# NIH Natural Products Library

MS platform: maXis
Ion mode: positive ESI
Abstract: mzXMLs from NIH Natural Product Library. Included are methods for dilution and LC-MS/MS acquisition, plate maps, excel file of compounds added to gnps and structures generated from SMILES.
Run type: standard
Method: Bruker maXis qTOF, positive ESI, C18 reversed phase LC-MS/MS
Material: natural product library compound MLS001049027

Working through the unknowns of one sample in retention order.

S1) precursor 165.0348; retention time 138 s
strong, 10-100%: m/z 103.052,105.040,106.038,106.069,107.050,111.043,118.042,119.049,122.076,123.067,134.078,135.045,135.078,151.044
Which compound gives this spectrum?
Unknown.

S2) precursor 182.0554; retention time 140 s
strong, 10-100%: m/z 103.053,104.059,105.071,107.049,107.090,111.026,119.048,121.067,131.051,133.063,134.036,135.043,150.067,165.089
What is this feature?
Not annotated.

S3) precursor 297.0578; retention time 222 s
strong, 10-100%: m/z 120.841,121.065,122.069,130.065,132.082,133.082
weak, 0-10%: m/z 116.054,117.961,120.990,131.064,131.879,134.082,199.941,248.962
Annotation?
Candidate ion formulas, none certain: C10H13F3N2O3P+ 0.12.

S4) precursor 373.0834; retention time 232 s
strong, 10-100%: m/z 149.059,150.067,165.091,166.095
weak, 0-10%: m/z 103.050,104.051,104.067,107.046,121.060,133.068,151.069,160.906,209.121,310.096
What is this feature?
Candidate ion formulas, none certain: C16H16F3N2O3S+ 0.14; C18H17N2O5S+ 0.13.

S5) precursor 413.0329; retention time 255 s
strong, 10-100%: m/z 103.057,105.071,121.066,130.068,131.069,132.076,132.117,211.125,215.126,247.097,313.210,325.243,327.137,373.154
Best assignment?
C14H19Cl2N2O6S+; most likely C14H18Cl2N2O6S as [M+H]+. No structure assigned. Class: Carboxylic acids and derivatives. (p = 0.89).
Chance of each structure for C14H18Cl2N2O6S [M+H]+: thiamphenicol glycinate, CS(=O)(=O)c1ccc(C(O)C(COC(=O)CN)NC(=O)C(Cl)Cl)cc1 (47%) | not listed (53%)
Peaks: 103.057 C5H11S+ | 105.071 C8H9+ | 121.066 C8H9O+ | 130.068 C6H12NS+ | 131.069 C6H11O3+ | 215.126 C11H19O4+

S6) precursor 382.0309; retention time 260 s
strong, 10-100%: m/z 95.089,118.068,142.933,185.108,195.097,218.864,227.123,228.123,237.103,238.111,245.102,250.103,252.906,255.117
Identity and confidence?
Unknown.

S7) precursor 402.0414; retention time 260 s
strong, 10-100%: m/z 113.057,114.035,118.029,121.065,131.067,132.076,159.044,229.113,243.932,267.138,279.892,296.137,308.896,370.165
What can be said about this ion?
Candidate ion formulas, none certain: C16H16BrF3N3O+ 0.12.

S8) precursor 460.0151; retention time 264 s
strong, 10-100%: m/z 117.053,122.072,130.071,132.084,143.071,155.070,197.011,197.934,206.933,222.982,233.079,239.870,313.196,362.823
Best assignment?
Small ions: 117.053 C5H9O3+.
